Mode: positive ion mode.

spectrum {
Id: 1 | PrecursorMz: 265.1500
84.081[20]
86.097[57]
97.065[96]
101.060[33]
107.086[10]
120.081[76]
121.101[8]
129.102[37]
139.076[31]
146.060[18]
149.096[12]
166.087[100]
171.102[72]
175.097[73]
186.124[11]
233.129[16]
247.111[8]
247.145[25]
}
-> Fragments with one fitting formula: 129.102 C6H13N2O+, 120.081 C8H10N+, 86.097 C5H12N+, 84.081 C5H10N+. Commonly read as 120.081 (phenylalanine immonium), 86.097 (leucine or isoleucine immonium), 84.081 (lysine or pipecolate immonium), though other structures fit. Retention time: 3.3 min.

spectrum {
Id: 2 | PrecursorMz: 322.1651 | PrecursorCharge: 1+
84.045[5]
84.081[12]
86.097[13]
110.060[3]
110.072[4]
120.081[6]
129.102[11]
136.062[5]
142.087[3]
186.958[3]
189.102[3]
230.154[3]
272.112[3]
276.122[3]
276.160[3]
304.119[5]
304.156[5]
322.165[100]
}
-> Tentative composition C17H24NO5+. (p = 0.82). Retention time: 3.3 min.
Peak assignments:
- 84.045 C4H6NO+
- 84.081 C5H10N+
- 86.097 C5H12N+
- 110.060 C6H8NO+
- 120.081 C8H10N+
- 142.087 C7H12NO2+
- 230.154 C15H20NO+ (loss of C2H4O4)
- 276.122 C15H18NO4+ (loss of C2H6O)
- 276.160 C16H22NO3+ (loss of CH2O2)
- 322.165 precursor

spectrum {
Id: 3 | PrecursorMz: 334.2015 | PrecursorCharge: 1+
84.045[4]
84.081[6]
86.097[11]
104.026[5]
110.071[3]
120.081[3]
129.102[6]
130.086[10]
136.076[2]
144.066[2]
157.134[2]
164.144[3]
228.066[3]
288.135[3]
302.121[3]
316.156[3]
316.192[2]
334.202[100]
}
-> Tentative composition C19H28NO4+. (p = 0.81). Retention time: 3.3 min.
Peak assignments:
- 84.045 C4H6NO+
- 84.081 C5H10N+
- 86.097 C5H12N+
- 104.026 C7H4O+•
- 120.081 C8H10N+
- 130.086 C6H12NO2+
- 136.076 C8H10NO+
- 144.066 C6H10NO3+
- 164.144 C11H18N+
- 288.135 C17H20O4+•
- 316.192 C19H26NO3+ (loss of H2O)
- 334.202 precursor

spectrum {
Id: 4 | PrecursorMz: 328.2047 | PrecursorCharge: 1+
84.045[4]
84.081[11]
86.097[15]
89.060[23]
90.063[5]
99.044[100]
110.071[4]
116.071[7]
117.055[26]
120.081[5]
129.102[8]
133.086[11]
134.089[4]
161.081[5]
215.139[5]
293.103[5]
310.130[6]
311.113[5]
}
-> Fragments with one fitting formula: 129.102 C6H13N2O+, 117.055 C5H9O3+, 116.071 C5H10NO2+, 99.044 C5H7O2+, 89.060 C4H9O2+, 86.097 C5H12N+, 84.081 C5H10N+. Commonly read as 89.060 (polyethylene glycol unit), 86.097 (leucine or isoleucine immonium), though other structures fit. Retention time: 3.3 min.

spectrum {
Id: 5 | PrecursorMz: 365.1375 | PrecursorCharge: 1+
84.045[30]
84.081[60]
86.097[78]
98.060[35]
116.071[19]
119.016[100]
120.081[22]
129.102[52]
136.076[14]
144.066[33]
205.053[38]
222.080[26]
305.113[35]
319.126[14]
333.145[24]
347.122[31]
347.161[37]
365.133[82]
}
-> Fragments with one fitting formula: 144.066 C6H10NO3+, 136.076 C8H10NO+, 129.102 C6H13N2O+, 120.081 C8H10N+, 116.071 C5H10NO2+, 98.060 C5H8NO+, 86.097 C5H12N+, 84.081 C5H10N+, 84.045 C4H6NO+. Commonly read as 120.081 (phenylalanine immonium), 86.097 (leucine or isoleucine immonium), 84.081 (lysine or pipecolate immonium), though other structures fit. Retention time: 3.3 min.

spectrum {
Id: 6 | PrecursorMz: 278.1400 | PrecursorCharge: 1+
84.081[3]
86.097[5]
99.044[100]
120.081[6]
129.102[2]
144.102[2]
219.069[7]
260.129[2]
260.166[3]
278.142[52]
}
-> Tentative composition C12H24NO4S+. (p = 0.71). Retention time: 3.3 min.
Peak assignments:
- 86.097 C5H12N+
- 99.044 C5H7O2+
- 120.081 C8H10N+
- 219.069 C9H15O4S+ (loss of C3H9N)
- 278.142 precursor

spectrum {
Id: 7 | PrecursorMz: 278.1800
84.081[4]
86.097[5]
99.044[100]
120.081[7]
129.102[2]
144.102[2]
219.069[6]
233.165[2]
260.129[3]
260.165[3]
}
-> Unassigned. Retention time: 3.3 min.

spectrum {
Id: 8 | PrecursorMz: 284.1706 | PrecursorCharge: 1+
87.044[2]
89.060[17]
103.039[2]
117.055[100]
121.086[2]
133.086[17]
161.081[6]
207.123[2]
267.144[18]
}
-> [M+NH4]+ of C11H22O7; best candidate, uncertain: COC(=O)COCCOCCOCCOCCO. Class: Carboxylic acids and derivatives. (p = 0.69). Retention time: 3.3 min.
Peak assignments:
- 89.060 C4H9O2+
- 117.055 C5H9O3+
- 133.086 C6H13O3+
- 267.144 C11H23O7+ (loss of NH3)
Ranked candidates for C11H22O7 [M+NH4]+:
- 0.69 COC(=O)COCCOCCOCCOCCO
- 0.31 other

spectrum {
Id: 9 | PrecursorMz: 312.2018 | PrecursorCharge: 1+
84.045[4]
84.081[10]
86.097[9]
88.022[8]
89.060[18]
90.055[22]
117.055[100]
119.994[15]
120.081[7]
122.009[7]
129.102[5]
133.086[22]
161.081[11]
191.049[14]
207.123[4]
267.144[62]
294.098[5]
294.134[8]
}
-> Tentative composition C13H30NO7+. (p = 0.76). Retention time: 3.3 min.
Peak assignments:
- 89.060 C4H9O2+
- 117.055 C5H9O3+
- 133.086 C6H13O3+
- 161.081 C7H13O4+
- 267.144 C11H23O7+ (loss of C2H7N)

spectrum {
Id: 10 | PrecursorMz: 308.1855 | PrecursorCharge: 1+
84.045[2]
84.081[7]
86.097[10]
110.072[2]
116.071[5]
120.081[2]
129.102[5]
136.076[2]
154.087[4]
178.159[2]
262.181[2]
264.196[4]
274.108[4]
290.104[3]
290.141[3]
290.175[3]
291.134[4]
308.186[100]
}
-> Tentative composition C17H26NO4+. (p = 0.72). Retention time: 3.4 min.
Peak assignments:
- 84.045 C4H6NO+
- 84.081 C5H10N+
- 86.097 C5H12N+
- 116.071 C5H10NO2+
- 120.081 C8H10N+
- 136.076 C8H10NO+
- 154.087 C8H12NO2+
- 178.159 C12H20N+
- 262.181 C16H24NO2+ (loss of CH2O2)
- 264.196 C16H26NO2+ (loss of CO2)
- 290.175 C17H24NO3+ (loss of H2O)
- 308.186 precursor

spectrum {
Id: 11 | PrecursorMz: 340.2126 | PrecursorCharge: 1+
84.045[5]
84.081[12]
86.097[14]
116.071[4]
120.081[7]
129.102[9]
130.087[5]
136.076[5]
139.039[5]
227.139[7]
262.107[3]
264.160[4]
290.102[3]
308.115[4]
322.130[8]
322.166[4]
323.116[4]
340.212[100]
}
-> Tentative composition C18H30NO5+. A better scan would help confirm this. (p = 0.79). Retention time: 3.4 min.
Peak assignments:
- 84.045 C4H6NO+
- 84.081 C5H10N+
- 86.097 C5H12N+
- 116.071 C5H10NO2+
- 120.081 C8H10N+
- 130.087 C6H12NO2+
- 136.076 C8H10NO+
- 139.039 C7H7O3+
- 264.160 C15H22NO3+ (loss of C3H8O2)
- 340.212 precursor

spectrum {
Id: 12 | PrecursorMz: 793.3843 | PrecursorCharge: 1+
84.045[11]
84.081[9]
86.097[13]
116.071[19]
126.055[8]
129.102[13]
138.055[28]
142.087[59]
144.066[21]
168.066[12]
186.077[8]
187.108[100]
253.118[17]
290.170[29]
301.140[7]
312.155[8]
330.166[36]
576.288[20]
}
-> C33H57N6O16+; most likely C33H56N6O16 as [M+H]+. No structure assigned. Class: Carboxylic acids and derivatives. (p = 0.88). Retention time: 3.4 min.
Peak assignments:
- 84.045 C4H6NO+
- 84.081 C5H10N+
- 86.097 C5H12N+
- 116.071 C5H10NO2+
- 126.055 C6H8NO2+
- 129.102 C6H13N2O+
- 138.055 C7H8NO2+
- 142.087 C7H12NO2+
- 144.066 C6H10NO3+
- 168.066 C8H10NO3+
- 186.077 C8H12NO4+
- 187.108 C8H15N2O3+
- 253.118 C12H17N2O4+
- 290.170 C12H24N3O5+
- 312.155 C14H22N3O5+
- 330.166 C14H24N3O6+
Ranked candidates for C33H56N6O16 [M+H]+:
- 0.11 COC(=O)C(N)CCCC(NC(=O)CCC(NC(=O)C(C)NC(=O)C(C)OC1C(O)C(CO)OC(OC)C1NC(C)=O)C(=O)OC)C(=O)NC(C)C(=O)OC (in silico)
- 0.89 other

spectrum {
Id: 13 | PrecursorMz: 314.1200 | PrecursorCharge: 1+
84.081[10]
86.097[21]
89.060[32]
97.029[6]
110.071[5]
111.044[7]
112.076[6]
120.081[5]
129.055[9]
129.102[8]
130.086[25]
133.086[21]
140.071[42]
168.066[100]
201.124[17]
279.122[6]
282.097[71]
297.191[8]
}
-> Fragments with one fitting formula: 140.071 C7H10NO2+, 133.086 C6H13O3+, 130.086 C6H12NO2+, 129.055 C6H9O3+, 120.081 C8H10N+, 112.076 C6H10NO+, 111.044 C6H7O2+, 110.071 C5H8N3+, 97.029 C5H5O2+, 89.060 C4H9O2+, 86.097 C5H12N+, 84.081 C5H10N+. Commonly read as 133.086 (polyethylene glycol unit), 89.060 (polyethylene glycol unit), 86.097 (leucine or isoleucine immonium), though other structures fit. Retention time: 3.4 min.

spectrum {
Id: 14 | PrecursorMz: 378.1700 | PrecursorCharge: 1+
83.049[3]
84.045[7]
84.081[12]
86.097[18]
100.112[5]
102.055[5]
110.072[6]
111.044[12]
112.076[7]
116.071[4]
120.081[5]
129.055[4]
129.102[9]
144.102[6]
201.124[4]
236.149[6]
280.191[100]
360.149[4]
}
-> Fragments with one fitting formula: 144.102 C7H14NO2+, 129.102 C6H13N2O+, 120.081 C8H10N+, 112.076 C6H10NO+, 111.044 C6H7O2+, 110.072 C5H8N3+, 86.097 C5H12N+, 84.081 C5H10N+, 84.045 C4H6NO+. Commonly read as 86.097 (leucine or isoleucine immonium), though other structures fit. Retention time: 3.4 min.

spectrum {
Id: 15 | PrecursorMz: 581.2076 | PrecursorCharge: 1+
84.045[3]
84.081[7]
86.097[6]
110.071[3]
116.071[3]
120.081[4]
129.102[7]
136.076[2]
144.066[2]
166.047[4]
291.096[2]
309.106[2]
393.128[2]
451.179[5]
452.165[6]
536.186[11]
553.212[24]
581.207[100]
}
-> C23H34N4NaO12+; most likely C23H34N4O12 as [M+Na]+. No structure assigned. Another ion of the same compound would help confirm this. (p = 0.83). Retention time: 3.4 min.
Peak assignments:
- 84.045 C4H6NO+
- 84.081 C5H10N+
- 86.097 C5H12N+
- 110.071 C5H8N3+
- 116.071 C5H10NO2+
- 120.081 C8H10N+
- 129.102 C6H13N2O+
- 136.076 C8H10NO+
- 144.066 C6H10NO3+
- 166.047 C6H9NNaO3+
- 291.096 C12H16N2NaO5+
- 309.106 C12H18N2NaO6+
- 536.186 C22H31N3NaO11+ (loss of CH3NO)
- 553.212 C22H34N4NaO11+ (loss of CO)
- 581.207 precursor

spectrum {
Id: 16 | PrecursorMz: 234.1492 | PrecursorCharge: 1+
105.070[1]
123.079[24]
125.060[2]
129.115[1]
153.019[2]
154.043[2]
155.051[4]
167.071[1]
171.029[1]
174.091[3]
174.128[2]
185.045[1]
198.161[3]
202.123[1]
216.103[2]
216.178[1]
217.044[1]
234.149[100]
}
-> Ion formula C14H20NO2+; adduct and structure open. A better scan would help confirm this. Retention time: 3.4 min.

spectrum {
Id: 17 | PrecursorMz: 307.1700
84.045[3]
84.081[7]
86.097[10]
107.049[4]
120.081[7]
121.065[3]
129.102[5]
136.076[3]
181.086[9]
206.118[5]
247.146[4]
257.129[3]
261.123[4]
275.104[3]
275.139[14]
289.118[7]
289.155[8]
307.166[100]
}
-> Fragments with one fitting formula: 129.102 C6H13N2O+, 121.065 C8H9O+, 120.081 C8H10N+, 107.049 C7H7O+, 86.097 C5H12N+, 84.081 C5H10N+, 84.045 C4H6NO+. Commonly read as 120.081 (phenylalanine immonium), 86.097 (leucine or isoleucine immonium), 84.081 (lysine or pipecolate immonium), though other structures fit. Retention time: 3.5 min.

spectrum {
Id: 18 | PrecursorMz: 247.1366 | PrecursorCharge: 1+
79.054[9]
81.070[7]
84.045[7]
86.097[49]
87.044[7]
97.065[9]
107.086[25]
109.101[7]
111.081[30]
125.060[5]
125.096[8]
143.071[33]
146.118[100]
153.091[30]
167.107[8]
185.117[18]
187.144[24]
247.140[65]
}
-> Fragments with one fitting formula: 143.071 C7H11O3+, 125.096 C8H13O+, 111.081 C7H11O+, 109.101 C8H13+, 97.065 C6H9O+, 87.044 C4H7O2+, 81.070 C6H9+. Retention time: 3.5 min.

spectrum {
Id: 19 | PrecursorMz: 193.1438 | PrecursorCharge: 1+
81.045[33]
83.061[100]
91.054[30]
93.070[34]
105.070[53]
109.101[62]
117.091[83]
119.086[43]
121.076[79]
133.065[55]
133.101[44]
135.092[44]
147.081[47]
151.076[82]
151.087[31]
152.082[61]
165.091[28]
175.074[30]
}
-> Ion formula C9H21O4+; adduct and structure open. A better scan would help confirm this. Retention time: 3.5 min.

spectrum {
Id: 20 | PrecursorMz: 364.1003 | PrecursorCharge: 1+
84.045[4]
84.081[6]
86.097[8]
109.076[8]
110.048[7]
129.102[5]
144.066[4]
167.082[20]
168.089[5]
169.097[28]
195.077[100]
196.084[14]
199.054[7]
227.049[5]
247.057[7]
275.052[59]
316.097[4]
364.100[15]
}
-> Formula candidates: C13H22N3O5S2+ 0.09. Fragments with one fitting formula: 169.097 C8H13N2O2+, 167.082 C8H11N2O2+, 129.102 C6H13N2O+, 109.076 C6H9N2+, 86.097 C5H12N+, 84.081 C5H10N+. Retention time: 3.5 min.

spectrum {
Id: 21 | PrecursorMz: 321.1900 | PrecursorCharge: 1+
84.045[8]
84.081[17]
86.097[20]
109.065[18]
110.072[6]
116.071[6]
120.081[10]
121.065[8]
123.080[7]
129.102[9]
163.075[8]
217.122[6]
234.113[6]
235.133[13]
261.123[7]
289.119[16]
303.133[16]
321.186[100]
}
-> Fragments with one fitting formula: 129.102 C6H13N2O+, 123.080 C8H11O+, 121.065 C8H9O+, 120.081 C8H10N+, 116.071 C5H10NO2+, 110.072 C5H8N3+, 109.065 C7H9O+, 86.097 C5H12N+, 84.081 C5H10N+, 84.045 C4H6NO+. Commonly read as 120.081 (phenylalanine immonium), 110.072 (histidine immonium), 86.097 (leucine or isoleucine immonium), though other structures fit. Retention time: 3.5 min.

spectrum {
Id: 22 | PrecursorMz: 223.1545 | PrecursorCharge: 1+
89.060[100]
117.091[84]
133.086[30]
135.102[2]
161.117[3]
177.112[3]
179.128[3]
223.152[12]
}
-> [M+H]+ of C10H22O5; best candidate, uncertain: 3,6,9,12-Tetraoxatetradecan-1-ol, CCOCCOCCOCCOCCO. Class: Organooxygen compounds. (p = 0.56). Retention time: 3.5 min.
Peak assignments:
- 89.060 C4H9O2+
- 117.091 C6H13O2+
- 133.086 C6H13O3+ (loss of C4H10O2)
- 223.152 precursor
Ranked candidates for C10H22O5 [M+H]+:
- 0.56 3,6,9,12-Tetraoxatetradecan-1-ol, CCOCCOCCOCCOCCO
- 0.44 other

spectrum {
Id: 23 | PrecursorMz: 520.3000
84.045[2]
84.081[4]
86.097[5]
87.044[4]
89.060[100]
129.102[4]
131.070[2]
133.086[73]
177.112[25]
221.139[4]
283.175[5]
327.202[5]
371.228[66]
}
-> Fragments with one fitting formula: 133.086 C6H13O3+, 89.060 C4H9O2+, 86.097 C5H12N+. Commonly read as 133.086 (polyethylene glycol unit), 89.060 (polyethylene glycol unit), though other structures fit. Retention time: 3.5 min.

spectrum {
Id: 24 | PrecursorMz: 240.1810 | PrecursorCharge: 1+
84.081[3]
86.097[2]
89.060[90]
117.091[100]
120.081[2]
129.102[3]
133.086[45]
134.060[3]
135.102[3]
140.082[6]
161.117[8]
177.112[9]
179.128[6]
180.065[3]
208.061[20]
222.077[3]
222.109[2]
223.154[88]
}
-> [M+NH4]+ of C10H22O5; best candidate, uncertain: 3,6,9,12-Tetraoxatetradecan-1-ol, CCOCCOCCOCCOCCO. Class: Organooxygen compounds. (p = 0.69). Retention time: 3.5 min.
Peak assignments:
- 89.060 C4H9O2+
- 117.091 C6H13O2+
- 161.117 C8H17O3+ (loss of C2H9NO2)
- 177.112 C8H17O4+ (loss of C2H9NO)
- 179.128 C8H19O4+ (loss of C2H7NO)
- 223.154 C10H23O5+ (loss of NH3)
Ranked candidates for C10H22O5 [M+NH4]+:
- 0.69 3,6,9,12-Tetraoxatetradecan-1-ol, CCOCCOCCOCCOCCO
- 0.31 other

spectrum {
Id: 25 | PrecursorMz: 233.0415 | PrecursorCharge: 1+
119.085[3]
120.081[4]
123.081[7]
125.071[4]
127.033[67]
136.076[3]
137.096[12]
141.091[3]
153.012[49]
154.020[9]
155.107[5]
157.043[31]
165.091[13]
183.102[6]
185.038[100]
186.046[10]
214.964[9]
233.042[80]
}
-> Formula candidates: C8H13N2O2S2+ 0.38. Losses from the precursor: CH4S to 185.038. Retention time: 3.5 min.

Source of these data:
Source given for the study: environmental samples
Mass spectrometer: Q Exactive
Extract: solid-phase extraction (PPL)
Setting: coral reef, Moorea
Material: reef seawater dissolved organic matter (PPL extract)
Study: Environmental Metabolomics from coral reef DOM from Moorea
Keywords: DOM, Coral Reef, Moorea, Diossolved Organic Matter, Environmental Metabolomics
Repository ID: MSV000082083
